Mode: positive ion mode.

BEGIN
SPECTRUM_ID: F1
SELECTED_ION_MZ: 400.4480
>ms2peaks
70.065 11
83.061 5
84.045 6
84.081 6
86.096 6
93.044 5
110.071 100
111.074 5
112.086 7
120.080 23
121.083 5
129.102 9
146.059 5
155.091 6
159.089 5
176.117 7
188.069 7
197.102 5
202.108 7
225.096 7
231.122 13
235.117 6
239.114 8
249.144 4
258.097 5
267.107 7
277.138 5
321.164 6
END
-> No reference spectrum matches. No confident formula. Small ions: 86.096 C5H12N+, 84.081 C5H10N+, 70.065 C4H8N+. RT 195 s.

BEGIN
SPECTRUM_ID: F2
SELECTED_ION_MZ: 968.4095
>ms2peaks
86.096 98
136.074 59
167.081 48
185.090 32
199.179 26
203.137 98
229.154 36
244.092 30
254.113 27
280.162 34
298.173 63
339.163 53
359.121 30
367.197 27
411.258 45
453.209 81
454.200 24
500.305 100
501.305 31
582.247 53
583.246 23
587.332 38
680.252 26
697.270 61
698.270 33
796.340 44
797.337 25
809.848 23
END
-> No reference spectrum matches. No confident formula. Small ions: 86.096 C5H12N+. Possible markers: 86.096 (leucine or isoleucine immonium). RT 224 s.

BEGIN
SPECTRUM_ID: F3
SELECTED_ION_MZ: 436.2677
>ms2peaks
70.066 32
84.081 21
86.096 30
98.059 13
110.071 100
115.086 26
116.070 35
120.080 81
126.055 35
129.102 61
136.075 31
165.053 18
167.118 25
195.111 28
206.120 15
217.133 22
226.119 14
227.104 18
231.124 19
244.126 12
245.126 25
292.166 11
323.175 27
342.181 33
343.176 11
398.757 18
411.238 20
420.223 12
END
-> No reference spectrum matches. No confident formula. Small ions: 116.070 C5H10NO2+, 115.086 C5H11N2O+, 86.096 C5H12N+, 84.081 C5H10N+, 70.066 C4H8N+. Possible markers: 86.096 (leucine or isoleucine immonium), 84.081 (lysine or pipecolate immonium), 70.066 (proline immonium). RT 193 s.

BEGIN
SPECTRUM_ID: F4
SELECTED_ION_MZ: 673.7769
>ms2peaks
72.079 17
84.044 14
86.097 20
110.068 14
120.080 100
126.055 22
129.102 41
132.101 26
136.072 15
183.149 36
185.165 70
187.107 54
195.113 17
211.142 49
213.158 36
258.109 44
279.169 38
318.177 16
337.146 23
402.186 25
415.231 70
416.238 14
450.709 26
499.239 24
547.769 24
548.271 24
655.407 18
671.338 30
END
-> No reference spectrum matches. No confident formula. Small ions: 86.097 C5H12N+, 72.079 C4H10N+. Possible markers: 86.097 (leucine or isoleucine immonium). RT 220 s.

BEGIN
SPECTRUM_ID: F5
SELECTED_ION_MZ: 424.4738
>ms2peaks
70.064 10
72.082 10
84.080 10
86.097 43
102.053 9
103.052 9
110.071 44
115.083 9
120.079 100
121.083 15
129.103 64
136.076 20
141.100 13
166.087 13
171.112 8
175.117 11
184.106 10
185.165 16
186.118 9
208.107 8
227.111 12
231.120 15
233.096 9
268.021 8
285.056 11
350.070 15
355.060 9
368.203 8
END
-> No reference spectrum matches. No confident formula. Small ions: 102.053 C4H8NO2+, 86.097 C5H12N+, 84.080 C5H10N+, 72.082 C4H10N+, 70.064 C4H8N+. Possible markers: 86.097 (leucine or isoleucine immonium). RT 192 s.

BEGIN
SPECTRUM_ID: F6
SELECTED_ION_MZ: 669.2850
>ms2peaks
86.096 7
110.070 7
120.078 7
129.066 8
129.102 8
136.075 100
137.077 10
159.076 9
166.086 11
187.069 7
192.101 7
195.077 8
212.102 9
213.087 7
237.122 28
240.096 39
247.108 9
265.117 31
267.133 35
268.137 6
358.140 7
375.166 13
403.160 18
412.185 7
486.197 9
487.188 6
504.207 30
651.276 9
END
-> Ion formula probably C32H41N6O10+. (p = 0.54). RT 214 s.
Annotated peaks: m/z 86.096 C5H12N+ | m/z 110.070 C5H8N3+ | m/z 129.066 C5H9N2O2+ | m/z 136.075 C8H10NO+ | m/z 159.076 C6H11N2O3+ | m/z 166.086 C9H12NO2+ | m/z 192.101 C11H14NO2+ | m/z 195.077 C9H11N2O3+ | m/z 212.102 C9H14N3O3+ | m/z 237.122 C12H17N2O3+ | m/z 247.108 C13H15N2O3+ | m/z 651.276 C32H39N6O9+

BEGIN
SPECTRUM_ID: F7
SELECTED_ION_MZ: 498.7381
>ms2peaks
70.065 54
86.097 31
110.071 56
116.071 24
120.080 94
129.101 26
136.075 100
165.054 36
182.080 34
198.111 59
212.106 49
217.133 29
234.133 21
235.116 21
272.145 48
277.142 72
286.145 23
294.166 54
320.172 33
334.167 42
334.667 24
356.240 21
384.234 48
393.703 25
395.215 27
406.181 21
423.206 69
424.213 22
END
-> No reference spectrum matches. No confident formula. Small ions: 116.071 C5H10NO2+, 86.097 C5H12N+, 70.065 C4H8N+. Possible markers: 86.097 (leucine or isoleucine immonium), 70.065 (proline immonium). RT 213 s.

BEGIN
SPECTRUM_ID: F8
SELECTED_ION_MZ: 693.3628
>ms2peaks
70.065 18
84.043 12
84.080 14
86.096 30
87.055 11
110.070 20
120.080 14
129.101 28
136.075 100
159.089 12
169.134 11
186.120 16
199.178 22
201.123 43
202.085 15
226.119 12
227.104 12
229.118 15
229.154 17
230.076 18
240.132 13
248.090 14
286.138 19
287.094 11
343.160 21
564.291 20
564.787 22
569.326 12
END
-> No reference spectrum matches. No confident formula. Small ions: 87.055 C3H7N2O+, 86.096 C5H12N+, 84.080 C5H10N+, 70.065 C4H8N+. Possible markers: 86.096 (leucine or isoleucine immonium), 70.065 (proline immonium). RT 247 s.

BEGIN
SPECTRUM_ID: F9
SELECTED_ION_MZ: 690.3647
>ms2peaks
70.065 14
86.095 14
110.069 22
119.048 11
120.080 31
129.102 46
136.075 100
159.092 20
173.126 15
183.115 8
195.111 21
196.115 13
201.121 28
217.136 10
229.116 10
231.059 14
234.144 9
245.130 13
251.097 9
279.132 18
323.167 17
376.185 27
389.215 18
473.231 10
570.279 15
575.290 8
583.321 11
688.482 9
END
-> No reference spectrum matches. No confident formula. Small ions: 86.095 C5H12N+, 70.065 C4H8N+. RT 262 s.

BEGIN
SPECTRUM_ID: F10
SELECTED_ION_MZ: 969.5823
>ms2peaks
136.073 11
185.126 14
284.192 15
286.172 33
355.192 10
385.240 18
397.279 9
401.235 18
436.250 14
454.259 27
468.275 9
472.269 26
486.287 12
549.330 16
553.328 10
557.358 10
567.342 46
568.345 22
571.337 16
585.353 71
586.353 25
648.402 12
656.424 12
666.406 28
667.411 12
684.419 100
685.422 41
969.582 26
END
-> Ion formula probably C45H81N10O13+. (p = 0.55). RT 251 s.

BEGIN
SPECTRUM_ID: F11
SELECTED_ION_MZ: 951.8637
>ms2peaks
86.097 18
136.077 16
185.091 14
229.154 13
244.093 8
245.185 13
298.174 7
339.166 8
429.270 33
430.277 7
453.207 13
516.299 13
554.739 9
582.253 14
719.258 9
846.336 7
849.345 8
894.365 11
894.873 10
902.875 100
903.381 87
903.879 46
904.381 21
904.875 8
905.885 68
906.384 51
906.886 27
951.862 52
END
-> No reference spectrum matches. No confident formula. Small ions: 86.097 C5H12N+. Possible markers: 86.097 (leucine or isoleucine immonium). RT 228 s.

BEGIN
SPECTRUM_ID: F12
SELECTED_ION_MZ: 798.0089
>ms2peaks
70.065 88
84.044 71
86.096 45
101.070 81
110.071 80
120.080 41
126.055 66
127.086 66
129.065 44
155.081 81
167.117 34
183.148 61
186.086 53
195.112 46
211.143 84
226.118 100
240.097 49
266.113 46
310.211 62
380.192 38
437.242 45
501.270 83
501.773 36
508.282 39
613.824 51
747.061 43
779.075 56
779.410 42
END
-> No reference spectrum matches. No confident formula. Small ions: 101.070 C4H9N2O+, 86.096 C5H12N+, 70.065 C4H8N+. Possible markers: 86.096 (leucine or isoleucine immonium), 70.065 (proline immonium). RT 220 s.

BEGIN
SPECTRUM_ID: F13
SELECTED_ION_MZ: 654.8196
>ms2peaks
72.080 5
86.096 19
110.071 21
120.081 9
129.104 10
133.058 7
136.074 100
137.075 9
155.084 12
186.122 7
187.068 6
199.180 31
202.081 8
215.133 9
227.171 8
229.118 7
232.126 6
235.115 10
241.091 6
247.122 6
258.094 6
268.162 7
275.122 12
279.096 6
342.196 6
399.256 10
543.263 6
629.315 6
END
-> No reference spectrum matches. No confident formula. Small ions: 86.096 C5H12N+, 72.080 C4H10N+. Possible markers: 86.096 (leucine or isoleucine immonium). RT 235 s.

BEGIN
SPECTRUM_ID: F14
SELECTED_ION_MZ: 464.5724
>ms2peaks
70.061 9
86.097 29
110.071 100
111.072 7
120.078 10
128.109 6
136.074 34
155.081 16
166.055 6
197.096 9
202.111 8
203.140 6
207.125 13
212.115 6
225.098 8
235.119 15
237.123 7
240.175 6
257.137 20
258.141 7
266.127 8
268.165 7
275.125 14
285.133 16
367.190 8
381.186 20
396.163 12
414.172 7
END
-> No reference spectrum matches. No confident formula. Small ions: 86.097 C5H12N+. Possible markers: 86.097 (leucine or isoleucine immonium). RT 239 s.

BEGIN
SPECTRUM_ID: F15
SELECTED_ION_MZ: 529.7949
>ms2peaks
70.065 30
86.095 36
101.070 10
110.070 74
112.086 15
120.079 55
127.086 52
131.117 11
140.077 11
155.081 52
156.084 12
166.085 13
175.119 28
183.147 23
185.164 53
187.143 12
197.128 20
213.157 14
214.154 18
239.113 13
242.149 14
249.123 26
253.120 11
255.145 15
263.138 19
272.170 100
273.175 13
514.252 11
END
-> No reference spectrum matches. No confident formula. Small ions: 101.070 C4H9N2O+, 86.095 C5H12N+, 70.065 C4H8N+. Possible markers: 86.095 (leucine or isoleucine immonium), 70.065 (proline immonium). RT 200 s.

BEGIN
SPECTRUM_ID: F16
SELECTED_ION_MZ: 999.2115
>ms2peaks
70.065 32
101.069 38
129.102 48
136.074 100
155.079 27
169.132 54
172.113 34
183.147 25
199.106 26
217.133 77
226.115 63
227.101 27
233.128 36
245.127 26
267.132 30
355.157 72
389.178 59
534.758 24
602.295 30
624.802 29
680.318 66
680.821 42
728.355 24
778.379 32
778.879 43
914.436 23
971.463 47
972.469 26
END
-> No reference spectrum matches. No confident formula. Small ions: 101.069 C4H9N2O+, 70.065 C4H8N+. Possible markers: 70.065 (proline immonium). RT 254 s.

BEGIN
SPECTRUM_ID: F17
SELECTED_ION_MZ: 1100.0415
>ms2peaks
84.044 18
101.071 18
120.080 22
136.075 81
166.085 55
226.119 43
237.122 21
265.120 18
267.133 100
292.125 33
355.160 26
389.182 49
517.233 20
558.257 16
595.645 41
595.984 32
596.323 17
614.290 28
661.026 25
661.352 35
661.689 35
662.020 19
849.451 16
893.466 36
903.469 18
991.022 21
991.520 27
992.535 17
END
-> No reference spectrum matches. No confident formula. Small ions: 101.071 C4H9N2O+. RT 247 s.

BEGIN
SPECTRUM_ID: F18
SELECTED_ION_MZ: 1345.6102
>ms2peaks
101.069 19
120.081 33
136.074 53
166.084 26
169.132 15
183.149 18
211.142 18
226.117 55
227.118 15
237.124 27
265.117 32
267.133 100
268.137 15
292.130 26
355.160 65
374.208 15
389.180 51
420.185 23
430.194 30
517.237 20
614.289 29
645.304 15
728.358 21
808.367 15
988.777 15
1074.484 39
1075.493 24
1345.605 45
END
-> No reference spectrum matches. No confident formula. Small ions: 101.069 C4H9N2O+. RT 257 s.

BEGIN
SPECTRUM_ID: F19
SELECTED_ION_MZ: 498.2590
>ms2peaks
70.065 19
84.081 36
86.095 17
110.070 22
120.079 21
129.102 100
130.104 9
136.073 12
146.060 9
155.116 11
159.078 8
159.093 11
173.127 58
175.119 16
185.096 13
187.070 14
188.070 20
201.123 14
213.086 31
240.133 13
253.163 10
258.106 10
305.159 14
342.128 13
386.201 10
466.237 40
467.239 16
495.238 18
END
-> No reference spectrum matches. No confident formula. Neutral losses: CH4O to 466.237. Small ions: 86.095 C5H12N+, 84.081 C5H10N+, 70.065 C4H8N+. Possible markers: 86.095 (leucine or isoleucine immonium), 84.081 (lysine or pipecolate immonium), 70.065 (proline immonium). RT 198 s.

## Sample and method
Organism: Homo sapiens
Acquired on: maXis
Material: saliva
Time: time point 5
Extract: methanol
Dataset: SEED - Saliva Metabolomics
